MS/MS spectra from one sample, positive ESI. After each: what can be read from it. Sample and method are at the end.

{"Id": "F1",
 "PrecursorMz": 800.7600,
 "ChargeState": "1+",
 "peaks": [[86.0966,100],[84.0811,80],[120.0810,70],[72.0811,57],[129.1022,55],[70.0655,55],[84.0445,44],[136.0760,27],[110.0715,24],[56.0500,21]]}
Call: Fragments with one fitting formula: 129.1022 C6H13N2O+, 120.0810 C8H10N+, 86.0966 C5H12N+, 84.0811 C5H10N+, 72.0811 C4H10N+. Often a marker: 120.0810 (phenylalanine immonium), 86.0966 (leucine or isoleucine immonium), 84.0811 (lysine or pipecolate immonium); isomers are possible. Formula: undetermined. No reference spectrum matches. Observed at 248 s.

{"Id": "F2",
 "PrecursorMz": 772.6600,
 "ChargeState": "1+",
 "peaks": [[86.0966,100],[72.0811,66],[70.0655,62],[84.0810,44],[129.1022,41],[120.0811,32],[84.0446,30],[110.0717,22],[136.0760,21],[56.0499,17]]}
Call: Fragments with one fitting formula: 129.1022 C6H13N2O+, 86.0966 C5H12N+, 84.0810 C5H10N+, 72.0811 C4H10N+, 70.0655 C4H8N+. Often a marker: 86.0966 (leucine or isoleucine immonium), 84.0810 (lysine or pipecolate immonium), 70.0655 (proline immonium); isomers are possible. Formula: undetermined. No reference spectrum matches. Observed at 289 s.

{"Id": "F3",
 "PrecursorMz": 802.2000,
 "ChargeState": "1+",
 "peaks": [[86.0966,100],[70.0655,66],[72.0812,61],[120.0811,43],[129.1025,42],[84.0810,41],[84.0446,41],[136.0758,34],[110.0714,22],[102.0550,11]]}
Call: Fragments with one fitting formula: 129.1025 C6H13N2O+, 120.0811 C8H10N+, 86.0966 C5H12N+, 72.0812 C4H10N+, 70.0655 C4H8N+. Often a marker: 120.0811 (phenylalanine immonium), 86.0966 (leucine or isoleucine immonium), 70.0655 (proline immonium); isomers are possible. Formula: undetermined. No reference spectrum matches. Observed at 306 s.

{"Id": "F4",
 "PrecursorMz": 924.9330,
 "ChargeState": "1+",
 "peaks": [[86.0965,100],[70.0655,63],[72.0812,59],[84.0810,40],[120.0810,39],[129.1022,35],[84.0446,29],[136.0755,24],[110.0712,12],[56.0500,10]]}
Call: Fragments with one fitting formula: 120.0810 C8H10N+, 86.0965 C5H12N+, 84.0810 C5H10N+, 72.0812 C4H10N+, 70.0655 C4H8N+. Often a marker: 120.0810 (phenylalanine immonium), 86.0965 (leucine or isoleucine immonium), 84.0810 (lysine or pipecolate immonium); isomers are possible. Formula: undetermined. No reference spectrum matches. Observed at 309 s.

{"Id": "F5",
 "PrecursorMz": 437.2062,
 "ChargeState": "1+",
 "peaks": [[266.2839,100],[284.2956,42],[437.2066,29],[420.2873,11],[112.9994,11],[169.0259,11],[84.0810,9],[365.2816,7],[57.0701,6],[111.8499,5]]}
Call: Ion formula C18H39KO7P+; adduct and structure open. This ion alone may not settle the call. Observed at 391 s.

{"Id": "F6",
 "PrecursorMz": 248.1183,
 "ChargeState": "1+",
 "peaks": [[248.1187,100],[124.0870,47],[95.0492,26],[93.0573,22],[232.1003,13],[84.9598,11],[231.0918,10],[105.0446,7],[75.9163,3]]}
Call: Losses from the precursor: NH3 to 231.0918. Peaks explained: 231.0918 C16H11N2+, 105.0446 C6H5N2+. Ion formula C16H14N3+; adduct and structure open. Observed at 397 s.

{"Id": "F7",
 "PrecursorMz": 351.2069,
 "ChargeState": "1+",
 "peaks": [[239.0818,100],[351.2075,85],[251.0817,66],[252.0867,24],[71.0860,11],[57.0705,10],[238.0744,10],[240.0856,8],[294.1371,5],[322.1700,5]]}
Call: Main product ions: 251.0817 C15H11N2O2+, 239.0818 C14H11N2O2+, 71.0860 C5H11+. [M+H]+ of C22H26N2O2; probably 1,4-Bis(butylamino)anthracene-9,10-dione, CCCCNc1ccc(NCCCC)c2c1C(=O)c1ccccc1C2=O or a near isomer. Class: Anthracenes. Observed at 465 s.
Possible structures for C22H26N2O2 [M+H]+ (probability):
  1,4-Bis(butylamino)anthracene-9,10-dione, CCCCNc1ccc(NCCCC)c2c1C(=O)c1ccccc1C2=O (17%)
  1-amino-4-(octylamino)anthracene-9,10-dione, CCCCCCCCNc1ccc(N)c2c1C(=O)c1ccccc1C2=O (16%)
  none of these (67%)

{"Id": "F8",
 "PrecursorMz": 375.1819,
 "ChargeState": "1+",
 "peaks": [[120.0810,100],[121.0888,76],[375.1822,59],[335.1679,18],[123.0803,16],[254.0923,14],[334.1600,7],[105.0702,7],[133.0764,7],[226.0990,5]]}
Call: Peaks explained: 254.0923 C14H12N3O2+, 123.0803 C8H11O+, 120.0810 C8H10N+, 105.0702 C8H9+. Likely formula C22H22N4O2 ([M+H]+, ion C22H23N4O2+). Observed at 480 s.
Possible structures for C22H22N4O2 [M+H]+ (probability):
  4,6-bis[(2,4-dimethylphenyl)diazenyl]benzene-1,3-diol, Cc1ccc(N=Nc2cc(N=Nc3ccc(C)cc3C)c(O)cc2O)c(C)c1 (10%)
  Cc1ccc(NN=c2ccc(=O)c(=NNc3ccc(C)cc3C)c2=O)c(C)c1 (10%)
  none of these (80%)

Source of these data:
Sample origin: Mus musculus
Instrument: Q Exactive
Study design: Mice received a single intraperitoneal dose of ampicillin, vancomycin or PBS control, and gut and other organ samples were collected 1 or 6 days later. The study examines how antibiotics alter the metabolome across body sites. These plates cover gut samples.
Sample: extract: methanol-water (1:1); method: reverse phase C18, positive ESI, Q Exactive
Study: ABX 3D Mouse Plates 1-16
